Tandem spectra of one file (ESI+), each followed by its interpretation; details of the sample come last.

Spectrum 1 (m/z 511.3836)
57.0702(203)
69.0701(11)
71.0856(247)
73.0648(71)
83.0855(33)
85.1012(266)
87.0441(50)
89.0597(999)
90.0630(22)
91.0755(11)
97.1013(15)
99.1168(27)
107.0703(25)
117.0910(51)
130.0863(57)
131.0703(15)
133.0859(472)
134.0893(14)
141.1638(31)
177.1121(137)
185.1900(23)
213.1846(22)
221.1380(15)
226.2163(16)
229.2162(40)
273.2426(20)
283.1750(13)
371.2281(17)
Tentatively CCCCCCCCCCOCCOCCOCCOCCOCCOCCOCCOCCO or a related isomer (C26H54O9, [M+H]+). Class: Organooxygen compounds. Estimated probability 0.62. Retention time: 392 s.
Annotated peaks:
- m/z 57.0702 C4H9+
- m/z 71.0856 C5H11+
- m/z 73.0648 C4H9O+
- m/z 85.1012 C6H13+
- m/z 87.0441 C4H7O2+
- m/z 89.0597 C4H9O2+
- m/z 117.0910 C6H13O2+
- m/z 133.0859 C6H13O3+
- m/z 177.1121 C8H17O4+
Candidates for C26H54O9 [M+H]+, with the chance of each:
- CCCCCCCCCCOCCOCCOCCOCCOCCOCCOCCOCCO (62%)
- not listed (38%)

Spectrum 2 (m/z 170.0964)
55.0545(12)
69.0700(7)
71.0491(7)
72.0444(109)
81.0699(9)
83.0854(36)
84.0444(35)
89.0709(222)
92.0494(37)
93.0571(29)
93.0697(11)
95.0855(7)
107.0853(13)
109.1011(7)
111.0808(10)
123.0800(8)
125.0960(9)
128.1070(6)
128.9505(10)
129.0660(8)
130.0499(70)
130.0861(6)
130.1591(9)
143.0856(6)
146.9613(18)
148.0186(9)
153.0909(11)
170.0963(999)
Composition C12H12N+; not identified further. Retention time: 402 s.

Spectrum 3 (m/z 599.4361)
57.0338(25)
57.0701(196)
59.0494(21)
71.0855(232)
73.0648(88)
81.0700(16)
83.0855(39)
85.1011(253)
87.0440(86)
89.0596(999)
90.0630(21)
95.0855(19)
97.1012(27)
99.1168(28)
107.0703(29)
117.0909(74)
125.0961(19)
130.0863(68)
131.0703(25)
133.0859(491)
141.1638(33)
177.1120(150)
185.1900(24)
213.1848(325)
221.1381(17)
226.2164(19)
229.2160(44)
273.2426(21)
Tentatively CCCCCCCCCCOCCOCCOCCOCCOCCOCCOCCOCCOCCOCCO or a related isomer (C30H62O11, [M+H]+). Class: Organooxygen compounds. Estimated probability 0.59. Retention time: 392 s.
Annotated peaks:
- m/z 57.0701 C4H9+
- m/z 71.0855 C5H11+
- m/z 73.0648 C4H9O+
- m/z 85.1011 C6H13+
- m/z 87.0440 C4H7O2+
- m/z 89.0596 C4H9O2+
- m/z 117.0909 C6H13O2+
- m/z 133.0859 C6H13O3+
- m/z 177.1120 C8H17O4+
- m/z 213.1848 C13H25O2+
- m/z 229.2160 C14H29O2+
Candidates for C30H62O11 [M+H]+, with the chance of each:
- CCCCCCCCCCOCCOCCOCCOCCOCCOCCOCCOCCOCCOCCO (59%)
- CCCCCCC(CCC)OCCOCCOCCOCCOCCOCCOCCOCCOCCOCCO (3%)
- not listed (38%)

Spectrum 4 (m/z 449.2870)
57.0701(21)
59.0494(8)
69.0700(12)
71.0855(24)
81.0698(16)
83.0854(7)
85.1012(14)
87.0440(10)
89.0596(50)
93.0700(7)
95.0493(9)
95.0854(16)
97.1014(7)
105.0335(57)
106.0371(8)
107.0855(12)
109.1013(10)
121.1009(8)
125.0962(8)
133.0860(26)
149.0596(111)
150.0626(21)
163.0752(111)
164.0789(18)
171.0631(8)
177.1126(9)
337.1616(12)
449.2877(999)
Best ion formula, uncertain: C24H42NaO6+. Estimated probability 0.56. Retention time: 401 s.
Annotated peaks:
- m/z 57.0701 C4H9+
- m/z 59.0494 C3H7O+
- m/z 69.0700 C5H9+
- m/z 71.0855 C5H11+
- m/z 81.0698 C6H9+
- m/z 83.0854 C6H11+
- m/z 85.1012 C6H13+
- m/z 87.0440 C4H7O2+
- m/z 93.0700 C7H9+
- m/z 95.0493 C6H7O+
- m/z 95.0854 C7H11+
- m/z 97.1014 C7H13+
- m/z 105.0335 C7H5O+
- m/z 107.0855 C8H11+
- m/z 109.1013 C8H13+
- m/z 121.1009 C9H13+
- m/z 125.0962 C8H13O+
- m/z 149.0596 C9H9O2+
- m/z 163.0752 C10H11O2+
- m/z 171.0631 C6H12NaO4+
- m/z 337.1616 C16H26NaO6+
- m/z 449.2877 C24H42NaO6+ precursor

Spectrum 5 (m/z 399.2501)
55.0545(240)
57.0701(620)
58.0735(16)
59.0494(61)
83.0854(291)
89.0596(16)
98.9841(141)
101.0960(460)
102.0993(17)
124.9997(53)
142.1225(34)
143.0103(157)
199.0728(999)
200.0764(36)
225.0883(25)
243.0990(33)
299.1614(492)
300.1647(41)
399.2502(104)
[M+H]+ of C18H39O7P, probably Tri(butoxyethyl)phosphate, CCCCOCCOP(=O)(OCCOCCCC)OCCOCCCC. Class: Organic phosphoric acids and derivatives. Estimated probability 0.80. Retention time: 402 s.
Annotated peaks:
- m/z 55.0545 C4H7+
- m/z 57.0701 C4H9+ from *CCCC
- m/z 59.0494 C3H7O+
- m/z 83.0854 C6H11+
- m/z 98.9841 H4O4P+
- m/z 101.0960 C6H13O+ from *CCOCCCC
- m/z 124.9997 C2H6O4P+
- m/z 143.0103 C2H8O5P+
- m/z 199.0728 C6H16O5P+
- m/z 299.1614 C12H28O6P+ from *OP(=O)(OCCOCCCC)OCCOCCCC
- m/z 399.2502 C18H40O7P+ precursor
Candidates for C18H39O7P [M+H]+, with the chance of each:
- Tri(butoxyethyl)phosphate, CCCCOCCOP(=O)(OCCOCCCC)OCCOCCCC (80%)
- not listed (20%)

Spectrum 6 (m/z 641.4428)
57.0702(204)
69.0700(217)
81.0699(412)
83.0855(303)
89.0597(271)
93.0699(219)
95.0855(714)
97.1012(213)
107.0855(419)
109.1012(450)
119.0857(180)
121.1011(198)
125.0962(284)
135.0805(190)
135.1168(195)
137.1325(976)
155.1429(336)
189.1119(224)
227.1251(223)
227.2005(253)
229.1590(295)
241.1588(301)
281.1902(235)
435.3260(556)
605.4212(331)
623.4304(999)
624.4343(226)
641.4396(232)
Neutral losses: 2 H2O to 605.4212. Candidate ion formulas, none certain: C39H61O7+ (score 0.73, explains 92%). Top candidate: [M+H]+ of C39H60O7. If C39H61O7+: fragment formulas: 623.4304 C39H59O6+, 605.4212 C39H57O5+, 435.3260 C30H43O2+, 281.1902 C20H25O+, 241.1588 C17H21O+, 229.1590 C16H21O+, 227.2005 C14H27O2+, 189.1119 C9H17O4+, 155.1429 C10H19O+, 137.1325 C10H17+, 135.1168 C10H15+, 135.0805 C9H11O+, 125.0962 C8H13O+, 121.1011 C9H13+, 119.0857 C9H11+, 109.1012 C8H13+, 107.0855 C8H11+, 97.1012 C7H13+, 95.0855 C7H11+, 93.0699 C7H9+, 83.0855 C6H11+, 81.0699 C6H9+, 69.0700 C5H9+, 57.0702 C4H9+. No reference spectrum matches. Retention time: 397 s.

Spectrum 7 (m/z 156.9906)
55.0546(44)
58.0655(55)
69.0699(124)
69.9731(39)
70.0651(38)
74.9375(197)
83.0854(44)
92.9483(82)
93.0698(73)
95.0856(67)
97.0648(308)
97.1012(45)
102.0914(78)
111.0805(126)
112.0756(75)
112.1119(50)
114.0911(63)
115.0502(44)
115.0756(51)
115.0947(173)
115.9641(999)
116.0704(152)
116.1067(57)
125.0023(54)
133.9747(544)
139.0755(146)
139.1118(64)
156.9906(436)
Formula: undetermined. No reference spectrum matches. Retention time: 397 s.

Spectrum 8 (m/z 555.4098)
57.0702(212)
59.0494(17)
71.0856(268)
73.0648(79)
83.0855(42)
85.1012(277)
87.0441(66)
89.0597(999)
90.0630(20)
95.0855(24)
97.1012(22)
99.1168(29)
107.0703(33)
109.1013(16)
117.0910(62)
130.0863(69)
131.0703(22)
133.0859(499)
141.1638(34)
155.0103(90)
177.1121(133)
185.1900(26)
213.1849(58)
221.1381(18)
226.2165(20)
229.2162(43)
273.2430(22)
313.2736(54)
Tentatively CCCCCCCCCCOCCOCCOCCOCCOCCOCCOCCOCCOCCO or a related isomer (C28H58O10, [M+H]+). Class: Organooxygen compounds. Estimated probability 0.51. Retention time: 392 s.
Annotated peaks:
- m/z 57.0702 C4H9+
- m/z 71.0856 C5H11+
- m/z 73.0648 C4H9O+
- m/z 83.0855 C6H11+
- m/z 85.1012 C6H13+
- m/z 87.0441 C4H7O2+
- m/z 89.0597 C4H9O2+
- m/z 117.0910 C6H13O2+
- m/z 133.0859 C6H13O3+
- m/z 177.1121 C8H17O4+
- m/z 213.1849 C13H25O2+
- m/z 229.2162 C14H29O2+
Candidates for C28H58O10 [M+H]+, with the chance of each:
- CCCCCCCCCCOCCOCCOCCOCCOCCOCCOCCOCCOCCO (51%)
- CC(C)CCCCCCCOCCOCCOCCOCCOCCOCCOCCOCCOCCO (6%)
- not listed (43%)

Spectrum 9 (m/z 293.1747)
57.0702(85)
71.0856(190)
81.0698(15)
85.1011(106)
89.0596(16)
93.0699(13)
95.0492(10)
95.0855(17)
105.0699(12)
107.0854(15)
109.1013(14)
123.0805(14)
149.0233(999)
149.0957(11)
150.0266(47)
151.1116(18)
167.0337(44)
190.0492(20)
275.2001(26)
Tentatively 2-nonoxycarbonylbenzoic acid, CCCCCCCCCOC(=O)c1ccccc1C(=O)O or a related isomer (C17H24O4, [M+H]+). Class: Benzene and substituted derivatives. Estimated probability 0.52. Retention time: 395 s.
Annotated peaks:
- m/z 57.0702 C4H9+
- m/z 71.0856 C5H11+
- m/z 85.1011 C6H13+
- m/z 149.0233 C8H5O3+
- m/z 167.0337 C8H7O4+
Candidates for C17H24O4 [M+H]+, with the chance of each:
- monoisononyl phthalate, CC(C)CCCCCCOC(=O)c1ccccc1C(=O)O (18%)
- 2-nonoxycarbonylbenzoic acid, CCCCCCCCCOC(=O)c1ccccc1C(=O)O (17%)
- not listed (65%)

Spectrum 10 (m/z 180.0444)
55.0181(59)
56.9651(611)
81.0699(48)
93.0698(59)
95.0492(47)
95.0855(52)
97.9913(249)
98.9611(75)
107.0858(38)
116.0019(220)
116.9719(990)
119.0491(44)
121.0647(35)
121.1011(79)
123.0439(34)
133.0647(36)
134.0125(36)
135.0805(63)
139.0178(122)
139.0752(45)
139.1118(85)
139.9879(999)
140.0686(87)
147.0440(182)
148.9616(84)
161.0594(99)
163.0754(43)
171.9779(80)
Fragments with one fitting formula: 55.0181 C3H3O+. Formula: undetermined. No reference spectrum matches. Retention time: 397 s.

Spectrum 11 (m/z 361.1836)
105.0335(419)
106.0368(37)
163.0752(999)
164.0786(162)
Tentatively Di(propylene glycol) dibenzoate, CC(COCC(C)OC(=O)c1ccccc1)OC(=O)c1ccccc1 or a related isomer (C20H22O5, [M+NH4]+). The selected precursor is its M+1 isotope peak. Estimated probability 0.56. Retention time: 401 s.

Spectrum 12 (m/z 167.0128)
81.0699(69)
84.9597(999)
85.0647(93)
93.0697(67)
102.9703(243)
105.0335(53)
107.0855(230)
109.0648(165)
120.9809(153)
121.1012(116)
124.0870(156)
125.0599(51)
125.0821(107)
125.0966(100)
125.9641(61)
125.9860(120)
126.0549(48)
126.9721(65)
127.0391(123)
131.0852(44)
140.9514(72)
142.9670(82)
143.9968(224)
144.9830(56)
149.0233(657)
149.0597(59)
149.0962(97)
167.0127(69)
Reads as calcium adduct ion (CaC5H7N2O2+). This scan alone may not settle the call. Estimated probability 0.87. Retention time: 396 s.

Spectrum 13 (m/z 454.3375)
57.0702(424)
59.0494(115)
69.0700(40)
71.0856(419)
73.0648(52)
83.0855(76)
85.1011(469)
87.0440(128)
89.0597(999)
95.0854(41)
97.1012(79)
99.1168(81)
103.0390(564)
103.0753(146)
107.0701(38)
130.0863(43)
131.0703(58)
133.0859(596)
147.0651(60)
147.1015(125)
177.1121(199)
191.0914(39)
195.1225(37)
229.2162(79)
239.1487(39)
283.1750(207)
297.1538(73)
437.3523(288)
Tentatively CCCCCCCCCCOCCOCCOCCOCCOCCOCC(=O)O or a related isomer (C22H44O8, [M+NH4]+). Another ion of the same compound would help confirm this. Estimated probability 0.51. Retention time: 394 s.
Annotated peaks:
- m/z 57.0702 C4H9+
- m/z 59.0494 C3H7O+
- m/z 69.0700 C5H9+
- m/z 71.0856 C5H11+
- m/z 73.0648 C4H9O+
- m/z 83.0855 C6H11+
- m/z 85.1011 C6H13+
- m/z 87.0440 C4H7O2+
- m/z 89.0597 C4H9O2+
- m/z 95.0854 C7H11+
- m/z 97.1012 C7H13+
- m/z 99.1168 C7H15+
- m/z 103.0390 C4H7O3+
- m/z 103.0753 C5H11O2+
- m/z 131.0703 C6H11O3+
- m/z 133.0859 C6H13O3+
- m/z 147.0651 C6H11O4+
- m/z 147.1015 C7H15O3+
- m/z 177.1121 C8H17O4+
- m/z 229.2162 C14H29O2+
- m/z 283.1750 C12H27O7+
- m/z 297.1538 C12H25O8+

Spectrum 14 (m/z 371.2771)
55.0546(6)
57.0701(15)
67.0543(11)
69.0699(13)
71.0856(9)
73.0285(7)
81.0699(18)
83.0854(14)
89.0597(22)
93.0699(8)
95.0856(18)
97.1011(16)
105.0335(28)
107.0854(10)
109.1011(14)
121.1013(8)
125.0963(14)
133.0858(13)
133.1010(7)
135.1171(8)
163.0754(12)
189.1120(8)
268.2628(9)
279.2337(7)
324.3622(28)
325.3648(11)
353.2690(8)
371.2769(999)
Best ion formula, uncertain: C21H39O5+. Estimated probability 0.68. Retention time: 400 s.
Annotated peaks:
- m/z 55.0546 C4H7+
- m/z 57.0701 C4H9+
- m/z 67.0543 C5H7+
- m/z 69.0699 C5H9+
- m/z 71.0856 C5H11+
- m/z 73.0285 C3H5O2+
- m/z 81.0699 C6H9+
- m/z 83.0854 C6H11+
- m/z 93.0699 C7H9+
- m/z 95.0856 C7H11+
- m/z 97.1011 C7H13+
- m/z 105.0335 C7H5O+
- m/z 107.0854 C8H11+
- m/z 109.1011 C8H13+
- m/z 121.1013 C9H13+
- m/z 125.0963 C8H13O+
- m/z 133.1010 C10H13+
- m/z 135.1171 C10H15+
- m/z 163.0754 C10H11O2+
- m/z 189.1120 C9H17O4+
- m/z 353.2690 C21H37O4+
- m/z 371.2769 C21H39O5+ precursor

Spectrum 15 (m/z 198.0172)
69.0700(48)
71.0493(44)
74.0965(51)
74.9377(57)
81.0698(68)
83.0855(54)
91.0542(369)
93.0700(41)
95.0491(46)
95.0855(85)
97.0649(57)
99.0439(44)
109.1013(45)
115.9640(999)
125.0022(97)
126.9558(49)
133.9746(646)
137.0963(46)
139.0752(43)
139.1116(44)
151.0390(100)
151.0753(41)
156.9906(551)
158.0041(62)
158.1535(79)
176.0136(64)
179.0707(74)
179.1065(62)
Formula: undetermined. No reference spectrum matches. Retention time: 402 s.

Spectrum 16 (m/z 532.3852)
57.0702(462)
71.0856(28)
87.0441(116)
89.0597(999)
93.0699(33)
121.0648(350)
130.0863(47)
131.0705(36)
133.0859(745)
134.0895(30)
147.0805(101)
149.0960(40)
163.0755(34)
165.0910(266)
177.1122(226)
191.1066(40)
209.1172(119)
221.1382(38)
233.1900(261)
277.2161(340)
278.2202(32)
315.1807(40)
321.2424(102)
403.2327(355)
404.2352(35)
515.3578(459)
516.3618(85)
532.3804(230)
[M+NH4]+ of C28H50O8, probably CC(C)(C)CC(C)(C)c1ccc(OCCOCCOCCOCCOCCOCCOCCO)cc1. Class: Benzene and substituted derivatives. Estimated probability 0.79. Retention time: 400 s.
Annotated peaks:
- m/z 57.0702 C4H9+ from *C(C)(C)C
- m/z 87.0441 C4H7O2+
- m/z 121.0648 C8H9O+
- m/z 147.0805 C10H11O+
- m/z 149.0960 C10H13O+
- m/z 165.0910 C10H13O2+
- m/z 209.1172 C12H17O3+
- m/z 233.1900 C16H25O+ from *CCOc1ccc(C(C)(C)CC(C)(C)C)cc1
- m/z 277.2161 C18H29O2+ from *CCOCCOc1ccc(C(C)(C)CC(C)(C)C)cc1
- m/z 315.1807 C16H27O6+
- m/z 403.2327 C20H35O8+ from *c1ccc(OCCOCCOCCOCCOCCOCCOCCO)cc1
- m/z 515.3578 C28H51O8+
- m/z 532.3804 C28H54NO8+ precursor
Candidates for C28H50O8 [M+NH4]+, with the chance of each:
- CC(C)(C)CC(C)(C)c1ccc(OCCOCCOCCOCCOCCOCCOCCO)cc1 (79%)
- not listed (21%)

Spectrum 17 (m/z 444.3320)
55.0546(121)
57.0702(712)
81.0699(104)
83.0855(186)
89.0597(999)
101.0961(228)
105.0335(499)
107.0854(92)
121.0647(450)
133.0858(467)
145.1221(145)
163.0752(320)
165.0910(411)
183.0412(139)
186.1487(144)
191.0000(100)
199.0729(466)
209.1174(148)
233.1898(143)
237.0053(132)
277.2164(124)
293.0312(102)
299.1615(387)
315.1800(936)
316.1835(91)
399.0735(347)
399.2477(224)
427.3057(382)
Tentatively CC(C)(C)CC(C)(C)c1ccc(OCCOCCOCCOCCOCCO)cc1 (C24H42O6, [M+NH4]+). Estimated probability 0.70. Retention time: 401 s.
Annotated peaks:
- m/z 55.0546 C4H7+
- m/z 57.0702 C4H9+
- m/z 81.0699 C6H9+
- m/z 83.0855 C6H11+
- m/z 101.0961 C6H13O+
- m/z 105.0335 C7H5O+
- m/z 107.0854 C8H11+
- m/z 121.0647 C8H9O+
- m/z 145.1221 C8H17O2+
- m/z 163.0752 C10H11O2+
- m/z 165.0910 C10H13O2+
- m/z 186.1487 C10H20NO2+
- m/z 209.1174 C12H17O3+
- m/z 233.1898 C16H25O+
- m/z 315.1800 C16H27O6+
- m/z 427.3057 C24H43O6+
Candidates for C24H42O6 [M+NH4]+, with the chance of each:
- CC(C)(C)CC(C)(C)c1ccc(OCCOCCOCCOCCOCCO)cc1 (70%)
- not listed (30%)

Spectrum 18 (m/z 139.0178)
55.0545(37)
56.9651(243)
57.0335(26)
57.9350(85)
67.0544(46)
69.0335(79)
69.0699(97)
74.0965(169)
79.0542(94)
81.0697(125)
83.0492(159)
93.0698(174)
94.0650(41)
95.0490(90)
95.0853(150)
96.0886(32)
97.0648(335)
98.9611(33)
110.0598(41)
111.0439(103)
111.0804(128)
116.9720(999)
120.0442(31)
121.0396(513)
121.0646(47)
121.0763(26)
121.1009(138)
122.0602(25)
Formula: undetermined. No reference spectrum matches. Retention time: 393 s.

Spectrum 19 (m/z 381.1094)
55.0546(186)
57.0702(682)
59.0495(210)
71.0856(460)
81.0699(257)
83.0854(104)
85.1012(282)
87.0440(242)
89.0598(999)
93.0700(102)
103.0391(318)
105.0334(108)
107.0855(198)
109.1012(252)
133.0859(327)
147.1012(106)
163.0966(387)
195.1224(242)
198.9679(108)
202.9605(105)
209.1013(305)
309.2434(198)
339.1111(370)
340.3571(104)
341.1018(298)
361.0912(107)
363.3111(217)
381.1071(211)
Best ion formula, uncertain: C20H22KO5+. Estimated probability 0.60. Retention time: 403 s.
Annotated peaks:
- m/z 55.0546 C4H7+
- m/z 57.0702 C4H9+
- m/z 59.0495 C3H7O+
- m/z 71.0856 C5H11+
- m/z 81.0699 C6H9+
- m/z 83.0854 C6H11+
- m/z 85.1012 C6H13+
- m/z 87.0440 C4H7O2+
- m/z 93.0700 C7H9+
- m/z 103.0391 C4H7O3+
- m/z 105.0334 C7H5O+
- m/z 107.0855 C8H11+
- m/z 109.1012 C8H13+
- m/z 147.1012 C7H15O3+
- m/z 163.0966 C7H15O4+
- m/z 381.1071 C20H22KO5+ precursor

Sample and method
Source given for the study: built environment
Instrument: Q Exactive
Preparation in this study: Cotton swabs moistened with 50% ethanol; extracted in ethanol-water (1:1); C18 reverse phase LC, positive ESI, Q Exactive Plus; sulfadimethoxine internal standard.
Extract: 50% ethanol
Method: C18 positive ESI Q Exactive Plus
Material: linoleum surface swab
Setting: research building
Surface location: floor_Lab
Dataset: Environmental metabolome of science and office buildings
